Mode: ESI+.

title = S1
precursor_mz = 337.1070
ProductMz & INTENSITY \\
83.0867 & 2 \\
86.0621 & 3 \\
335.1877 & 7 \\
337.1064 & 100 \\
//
Tentative composition C18H18NaO5+. A better scan would help confirm this. Observed at 9.6 min.

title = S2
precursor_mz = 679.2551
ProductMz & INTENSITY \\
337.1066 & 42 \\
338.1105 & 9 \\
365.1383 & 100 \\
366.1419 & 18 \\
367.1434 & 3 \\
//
Formula candidates: C33H43O15+ (96% of fragment height); C31H44NaO15+ (96% of fragment height). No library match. Observed at 9.7 min.

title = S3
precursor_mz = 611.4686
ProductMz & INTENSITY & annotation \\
95.0857 & 6 & C7H11+ \\
189.1150 & 3 &  \\
245.1896 & 4 &  \\
327.2713 & 4 & C23H35O+ \\
337.1031 & 5 &  \\
423.3658 & 100 & C30H47O+ \\
424.3680 & 24 &  \\
425.3669 & 7 & C26H49O4+ \\
594.5732 & 3 &  \\
609.3447 & 22 &  \\
//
Likely formula C39H62O5 ([M+H]+, ion C39H63O5+). Observed at 9.7 min.

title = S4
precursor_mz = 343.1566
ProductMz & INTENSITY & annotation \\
105.0007 & 4 &  \\
105.0340 & 100 & C7H5O+ \\
106.0373 & 5 &  \\
163.0763 & 97 & C10H11O2+ \\
164.0803 & 15 &  \\
341.2676 & 7 &  \\
//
[M+H]+ of C20H22O5; best candidate, uncertain: Di(propylene glycol) dibenzoate, CC(COCC(C)OC(=O)c1ccccc1)OC(=O)c1ccccc1. Likely class: Benzene and substituted derivatives. Observed at 9.7 min.
Ranked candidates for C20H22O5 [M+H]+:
Di(propylene glycol) dibenzoate, CC(COCC(C)OC(=O)c1ccccc1)OC(=O)c1ccccc1: 0.61
2-(2-benzoyloxypropoxy)propyl benzoate, CC(COC(=O)c1ccccc1)OCC(C)OC(=O)c1ccccc1: 0.11
3-(3-benzoyloxypropoxy)propyl benzoate, O=C(OCCCOCCCOC(=O)c1ccccc1)c1ccccc1: 0.10
2-(1-benzoyloxypropan-2-yloxy)propyl benzoate, CC(COC(=O)c1ccccc1)OC(C)COC(=O)c1ccccc1: 0.09
none of these: 0.09

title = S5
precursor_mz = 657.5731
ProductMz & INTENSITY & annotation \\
95.0859 & 5 & C7H11+ \\
121.1010 & 3 &  \\
135.1193 & 3 &  \\
247.2413 & 4 &  \\
265.2515 & 7 & C18H33O+ \\
282.2803 & 13 &  \\
283.2869 & 3 &  \\
300.2950 & 6 &  \\
337.1055 & 5 &  \\
338.1057 & 6 &  \\
339.1169 & 3 &  \\
339.2926 & 100 & C21H39O3+ \\
340.2956 & 28 &  \\
341.2997 & 5 &  \\
357.3022 & 6 & C21H41O4+ \\
423.3741 & 4 &  \\
603.5375 & 32 & C39H71O4+ (loss of 3 H2O) \\
604.5429 & 15 &  \\
620.5923 & 3 &  \\
638.6133 & 9 &  \\
639.6226 & 5 &  \\
655.4610 & 4 &  \\
//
Tentative composition C39H77O7+. Observed at 9.7 min.

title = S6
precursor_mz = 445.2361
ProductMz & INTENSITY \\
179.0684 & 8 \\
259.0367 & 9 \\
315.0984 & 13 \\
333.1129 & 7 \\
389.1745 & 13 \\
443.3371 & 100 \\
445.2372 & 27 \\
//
Tentative composition C20H39NaO7P+. A better scan would help confirm this. Much of the strong signal is not assigned to this ion. Observed at 9.7 min.

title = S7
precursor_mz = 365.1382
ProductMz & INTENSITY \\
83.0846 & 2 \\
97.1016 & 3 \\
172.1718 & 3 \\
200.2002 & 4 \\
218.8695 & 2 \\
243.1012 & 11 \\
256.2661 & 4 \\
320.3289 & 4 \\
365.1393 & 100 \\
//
Tentative composition C20H22NaO5+. A better scan would help confirm this. Observed at 9.8 min.

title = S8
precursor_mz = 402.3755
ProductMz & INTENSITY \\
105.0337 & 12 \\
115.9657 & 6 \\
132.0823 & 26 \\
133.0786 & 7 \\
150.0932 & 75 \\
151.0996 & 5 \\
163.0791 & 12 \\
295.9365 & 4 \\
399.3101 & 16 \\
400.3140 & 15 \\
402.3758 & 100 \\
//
Tentative composition C27H48NO+. A better scan would help confirm this. Observed at 10.0 min.

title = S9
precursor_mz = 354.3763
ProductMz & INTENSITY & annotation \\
88.0755 & 5 & C4H10NO+ \\
102.0929 & 5 & C5H12NO+ \\
354.3752 & 100 & precursor \\
//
Tentatively N-undecyldodecanamide, CCCCCCCCCCCNC(=O)CCCCCCCCCCC or a related isomer (C23H47NO, [M+H]+). A better scan would help confirm this. Observed at 10.1 min.

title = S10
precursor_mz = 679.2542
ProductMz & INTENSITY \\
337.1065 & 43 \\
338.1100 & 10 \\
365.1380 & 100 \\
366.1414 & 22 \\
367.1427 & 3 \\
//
Formula candidates: C31H44NaO15+ (96% of fragment height). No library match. Observed at 10.2 min.

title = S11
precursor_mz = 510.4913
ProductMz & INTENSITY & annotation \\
95.0871 & 2 &  \\
236.2378 & 25 & C16H30N+ \\
237.2429 & 5 &  \\
252.2715 & 9 &  \\
253.2743 & 4 &  \\
254.2480 & 3 &  \\
256.2628 & 3 &  \\
264.2700 & 100 & C18H34N+ \\
265.2739 & 20 &  \\
282.2815 & 12 & C18H36NO+ \\
492.4799 & 4 &  \\
//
Tentatively the lipid Cer 32:1;O2 (C32H63NO3, [M+H]+). Observed at 10.3 min.

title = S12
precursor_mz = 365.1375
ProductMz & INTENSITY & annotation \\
105.0340 & 7 & C7H5O+ \\
243.0993 & 5 &  \\
363.2169 & 3 &  \\
365.1376 & 100 & precursor \\
//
Tentatively Di(propylene glycol) dibenzoate, CC(COCC(C)OC(=O)c1ccccc1)OC(=O)c1ccccc1 or a related isomer (C20H22O5, [M+Na]+). Observed at 10.3 min.
Ranked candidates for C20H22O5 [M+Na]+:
Di(propylene glycol) dibenzoate, CC(COCC(C)OC(=O)c1ccccc1)OC(=O)c1ccccc1: 0.23
[2-(benzoyloxymethyl)-2-(hydroxymethyl)butyl] benzoate, CCC(CO)(COC(=O)c1ccccc1)COC(=O)c1ccccc1: 0.11
3-(3-benzoyloxypropoxy)propyl benzoate, O=C(OCCCOCCCOC(=O)c1ccccc1)c1ccccc1: 0.07
1-(1-benzoyloxypropoxy)propyl benzoate, CCC(OC(=O)c1ccccc1)OC(CC)OC(=O)c1ccccc1: 0.05
2-(2-benzoyloxypropoxy)propyl benzoate, CC(COC(=O)c1ccccc1)OCC(C)OC(=O)c1ccccc1: 0.04
none of these: 0.50

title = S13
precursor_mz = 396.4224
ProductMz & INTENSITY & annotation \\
88.0770 & 2 & C4H10NO+ \\
109.1010 & 1 & C8H13+ \\
116.1082 & 1 & C6H14NO+ \\
133.1006 & 1 &  \\
149.1344 & 1 &  \\
159.1183 & 1 &  \\
172.1709 & 8 & C10H22NO+ \\
173.1700 & 1 &  \\
200.2022 & 6 & C12H26NO+ \\
201.2095 & 1 &  \\
228.2335 & 4 & C14H30NO+ \\
256.2647 & 2 & C16H34NO+ \\
284.2980 & 2 &  \\
396.4229 & 100 & precursor \\
//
Tentatively N-octyloctadecanamide, CCCCCCCCCCCCCCCCCC(=O)NCCCCCCCC or a related isomer (C26H53NO, [M+H]+). Likely class: Fatty Acyls. Observed at 10.3 min.
Ranked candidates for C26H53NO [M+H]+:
N-octyloctadecanamide, CCCCCCCCCCCCCCCCCC(=O)NCCCCCCCC: 0.13
N-hexadecyldecanamide, CCCCCCCCCCCCCCCCNC(=O)CCCCCCCCC: 0.12
16-methyl-N-octylheptadecanamide, CCCCCCCCNC(=O)CCCCCCCCCCCCCCC(C)C: 0.07
N,N-dioctyldecanamide, CCCCCCCCCC(=O)N(CCCCCCCC)CCCCCCCC: 0.04
none of these: 0.64

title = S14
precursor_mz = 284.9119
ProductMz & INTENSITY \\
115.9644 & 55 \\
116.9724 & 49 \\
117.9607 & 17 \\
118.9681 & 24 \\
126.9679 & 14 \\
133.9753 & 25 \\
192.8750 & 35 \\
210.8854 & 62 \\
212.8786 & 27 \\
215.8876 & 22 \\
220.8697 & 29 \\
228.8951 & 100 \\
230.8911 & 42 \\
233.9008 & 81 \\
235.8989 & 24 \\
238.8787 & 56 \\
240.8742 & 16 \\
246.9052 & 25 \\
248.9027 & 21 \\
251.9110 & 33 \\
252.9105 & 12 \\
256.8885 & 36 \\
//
Reads as inorganic or metal-containing ion. Observed at 10.4 min.

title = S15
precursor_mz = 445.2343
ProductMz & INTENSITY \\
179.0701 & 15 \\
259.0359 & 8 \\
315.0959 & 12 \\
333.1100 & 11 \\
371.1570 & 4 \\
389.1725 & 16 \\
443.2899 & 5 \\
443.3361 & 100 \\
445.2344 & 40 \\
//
Tentative composition C20H39NaO7P+. Observed at 10.4 min.

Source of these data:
Source: Homo sapiens
Instrument: maXis
Preparation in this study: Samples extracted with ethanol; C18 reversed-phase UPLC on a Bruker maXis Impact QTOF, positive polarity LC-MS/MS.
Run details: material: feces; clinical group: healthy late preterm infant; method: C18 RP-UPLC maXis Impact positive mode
